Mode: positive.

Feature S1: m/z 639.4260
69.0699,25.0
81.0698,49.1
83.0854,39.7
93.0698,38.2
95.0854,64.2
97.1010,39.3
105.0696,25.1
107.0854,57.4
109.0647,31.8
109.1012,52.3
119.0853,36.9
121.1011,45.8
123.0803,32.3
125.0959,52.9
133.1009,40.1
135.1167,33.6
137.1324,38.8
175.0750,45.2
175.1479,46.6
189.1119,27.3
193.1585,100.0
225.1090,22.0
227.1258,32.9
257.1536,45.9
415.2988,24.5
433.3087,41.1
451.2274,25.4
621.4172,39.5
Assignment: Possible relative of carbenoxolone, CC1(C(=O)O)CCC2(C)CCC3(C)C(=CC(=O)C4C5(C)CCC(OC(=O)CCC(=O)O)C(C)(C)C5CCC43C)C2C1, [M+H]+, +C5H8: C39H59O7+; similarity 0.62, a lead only. Tentative formulas, best first: C39H59O7+, score 0.84. The first would be C39H58O7 as [M+H]+. If C39H59O7+: fragments: 433.3087 C30H41O2+, 415.2988 C30H39O+, 257.1536 C17H21O2+, 193.1585 C13H21O+, 189.1119 C9H17O4+, 175.1479 C13H19+, 175.0750 C11H11O2+, 137.1324 C10H17+, 135.1167 C10H15+, 133.1009 C10H13+, 123.0803 C8H11O+, 121.1011 C9H13+, 119.0853 C9H11+, 109.1012 C8H13+, 109.0647 C7H9O+, 107.0854 C8H11+, 105.0696 C8H9+, 97.1010 C7H13+, 95.0854 C7H11+, 93.0698 C7H9+, 83.0854 C6H11+, 81.0698 C6H9+, 69.0699 C5H9+. Mass differences fit H2O to 621.4172. Elutes at 6.3 min.

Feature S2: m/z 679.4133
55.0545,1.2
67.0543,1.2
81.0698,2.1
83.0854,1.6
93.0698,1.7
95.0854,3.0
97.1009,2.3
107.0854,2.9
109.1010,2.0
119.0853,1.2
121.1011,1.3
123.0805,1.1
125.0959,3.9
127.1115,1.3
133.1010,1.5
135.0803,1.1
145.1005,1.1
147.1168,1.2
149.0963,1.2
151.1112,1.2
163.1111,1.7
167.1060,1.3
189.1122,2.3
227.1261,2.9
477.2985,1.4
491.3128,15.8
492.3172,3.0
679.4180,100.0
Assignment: Fragments with one fitting formula: 151.1112 C10H15O+, 149.0963 C10H13O+, 147.1168 C11H15+, 145.1005 C11H13+, 135.0803 C9H11O+, 133.1010 C10H13+, 127.1115 C8H15O+, 123.0805 C8H11O+, 121.1011 C9H13+, 119.0853 C9H11+, 109.1010 C8H13+, 107.0854 C8H11+, 97.1009 C7H13+, 95.0854 C7H11+, 93.0698 C7H9+, 83.0854 C6H11+, 81.0698 C6H9+, 67.0543 C5H7+, 55.0545 C4H7+. Elutes at 6.3 min.

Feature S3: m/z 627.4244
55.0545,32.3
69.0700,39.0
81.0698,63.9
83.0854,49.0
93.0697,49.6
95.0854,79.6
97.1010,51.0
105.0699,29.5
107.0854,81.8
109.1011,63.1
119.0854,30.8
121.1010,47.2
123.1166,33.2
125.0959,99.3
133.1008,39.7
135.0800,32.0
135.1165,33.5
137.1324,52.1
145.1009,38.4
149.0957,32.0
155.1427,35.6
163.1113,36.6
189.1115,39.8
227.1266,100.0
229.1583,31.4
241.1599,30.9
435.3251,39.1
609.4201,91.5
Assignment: Tentative composition C38H59O7+. A better scan would help confirm this. Estimated probability 0.81. Elutes at 6.3 min.
Annotated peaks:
m/z 55.0545 C4H7+
m/z 69.0700 C5H9+
m/z 81.0698 C6H9+
m/z 83.0854 C6H11+
m/z 93.0697 C7H9+
m/z 95.0854 C7H11+
m/z 97.1010 C7H13+
m/z 105.0699 C8H9+
m/z 107.0854 C8H11+
m/z 109.1011 C8H13+
m/z 119.0854 C9H11+
m/z 121.1010 C9H13+
m/z 123.1166 C9H15+
m/z 133.1008 C10H13+
m/z 135.0800 C9H11O+
m/z 135.1165 C10H15+
m/z 137.1324 C10H17+
m/z 145.1009 C11H13+
m/z 149.0957 C10H13O+
m/z 155.1427 C10H19O+
m/z 163.1113 C11H15O+
m/z 189.1115 C9H17O4+
m/z 227.1266 C12H19O4+
m/z 229.1583 C16H21O+
m/z 435.3251 C30H43O2+

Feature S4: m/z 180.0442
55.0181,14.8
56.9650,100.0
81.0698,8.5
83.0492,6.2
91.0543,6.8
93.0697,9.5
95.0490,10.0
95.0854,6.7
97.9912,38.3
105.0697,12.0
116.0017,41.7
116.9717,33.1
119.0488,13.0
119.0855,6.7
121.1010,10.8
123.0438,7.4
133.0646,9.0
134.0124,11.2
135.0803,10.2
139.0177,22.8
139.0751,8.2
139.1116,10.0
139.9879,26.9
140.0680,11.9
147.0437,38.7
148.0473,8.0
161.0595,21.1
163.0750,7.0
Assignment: Fragments with one fitting formula: 105.0697 C8H9+, 83.0492 C5H7O+, 55.0181 C3H3O+. Elutes at 6.3 min.

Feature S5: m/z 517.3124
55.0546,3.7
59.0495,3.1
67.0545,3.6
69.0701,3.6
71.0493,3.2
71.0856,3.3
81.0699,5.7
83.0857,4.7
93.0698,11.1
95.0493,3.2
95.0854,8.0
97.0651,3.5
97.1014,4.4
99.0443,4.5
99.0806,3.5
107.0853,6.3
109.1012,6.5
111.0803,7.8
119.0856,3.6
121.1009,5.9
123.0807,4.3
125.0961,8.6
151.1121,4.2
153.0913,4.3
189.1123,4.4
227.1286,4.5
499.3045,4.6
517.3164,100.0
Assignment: Fragments with one fitting formula: 153.0913 C9H13O2+, 151.1121 C10H15O+, 123.0807 C8H11O+, 121.1009 C9H13+, 119.0856 C9H11+, 111.0803 C7H11O+, 109.1012 C8H13+, 107.0853 C8H11+, 99.0806 C6H11O+, 99.0443 C5H7O2+, 97.1014 C7H13+, 97.0651 C6H9O+, 95.0854 C7H11+, 95.0493 C6H7O+, 93.0698 C7H9+, 83.0857 C6H11+, 81.0699 C6H9+, 71.0856 C5H11+, 71.0493 C4H7O+, 69.0701 C5H9+, 67.0545 C5H7+, 59.0495 C3H7O+, 55.0546 C4H7+. Elutes at 6.3 min.

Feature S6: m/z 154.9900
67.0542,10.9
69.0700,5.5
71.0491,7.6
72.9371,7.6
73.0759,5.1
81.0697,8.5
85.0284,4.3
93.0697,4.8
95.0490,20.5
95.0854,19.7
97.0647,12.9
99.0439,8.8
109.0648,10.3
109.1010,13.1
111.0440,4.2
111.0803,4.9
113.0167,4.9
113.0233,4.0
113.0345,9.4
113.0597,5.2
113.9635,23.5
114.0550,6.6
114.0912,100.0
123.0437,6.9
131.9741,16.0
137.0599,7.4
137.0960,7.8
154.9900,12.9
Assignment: Not annotated. Elutes at 6.3 min.

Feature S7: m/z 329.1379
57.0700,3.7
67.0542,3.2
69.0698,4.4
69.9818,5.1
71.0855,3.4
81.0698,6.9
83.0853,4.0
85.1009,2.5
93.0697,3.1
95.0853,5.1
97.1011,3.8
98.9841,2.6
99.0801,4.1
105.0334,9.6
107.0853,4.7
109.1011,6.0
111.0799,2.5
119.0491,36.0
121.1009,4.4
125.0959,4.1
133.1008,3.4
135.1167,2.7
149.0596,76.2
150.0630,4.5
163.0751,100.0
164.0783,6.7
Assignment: [M+H]+ of C19H20O5; best candidate, uncertain: 2-(2-benzoyloxyethoxy)ethyl 4-methylbenzoate, Cc1ccc(C(=O)OCCOCCOC(=O)c2ccccc2)cc1. Class: Benzene and substituted derivatives. Estimated probability 0.59. Elutes at 6.3 min.
Annotated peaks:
m/z 69.0698 C5H9+
m/z 81.0698 C6H9+
m/z 95.0853 C7H11+
m/z 99.0801 C6H11O+
m/z 105.0334 C7H5O+
m/z 107.0853 C8H11+
m/z 109.1011 C8H13+
m/z 119.0491 C8H7O+
m/z 121.1009 C9H13+
m/z 149.0596 C9H9O2+
m/z 163.0751 C10H11O2+
Ranked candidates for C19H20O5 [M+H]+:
2-(2-benzoyloxyethoxy)ethyl 4-methylbenzoate, Cc1ccc(C(=O)OCCOCCOC(=O)c2ccccc2)cc1 (0.59)
not listed (0.41)

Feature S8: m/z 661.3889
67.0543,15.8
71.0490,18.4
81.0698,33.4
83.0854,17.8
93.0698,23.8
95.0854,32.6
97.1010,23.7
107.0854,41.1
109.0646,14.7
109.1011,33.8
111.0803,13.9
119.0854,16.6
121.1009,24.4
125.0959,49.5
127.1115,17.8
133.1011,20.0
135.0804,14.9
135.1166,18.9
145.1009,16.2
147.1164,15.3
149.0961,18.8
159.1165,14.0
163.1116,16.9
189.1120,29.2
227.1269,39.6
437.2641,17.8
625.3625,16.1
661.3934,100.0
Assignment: Tentative composition C32H57N2O12+. This ion alone may not settle the call. Estimated probability 0.57. Elutes at 6.3 min.
Annotated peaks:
m/z 67.0543 C5H7+
m/z 71.0490 C4H7O+
m/z 81.0698 C6H9+
m/z 83.0854 C6H11+
m/z 93.0698 C7H9+
m/z 95.0854 C7H11+
m/z 97.1010 C7H13+
m/z 107.0854 C8H11+
m/z 109.0646 C7H9O+
m/z 109.1011 C8H13+
m/z 111.0803 C7H11O+
m/z 119.0854 C9H11+
m/z 121.1009 C9H13+
m/z 127.1115 C8H15O+
m/z 133.1011 C10H13+
m/z 135.0804 C9H11O+
m/z 135.1166 C10H15+
m/z 145.1009 C11H13+
m/z 147.1164 C11H15+
m/z 149.0961 C10H13O+
m/z 159.1165 C12H15+
m/z 163.1116 C11H15O+
m/z 189.1120 C9H17O4+
m/z 227.1269 C12H19O4+
m/z 437.2641 C23H37N2O6+
m/z 661.3934 C32H57N2O12+ precursor

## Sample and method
Mass spectrometer: Q Exactive
Run type: blank
Method: C18 positive ESI Q Exactive Plus
Study: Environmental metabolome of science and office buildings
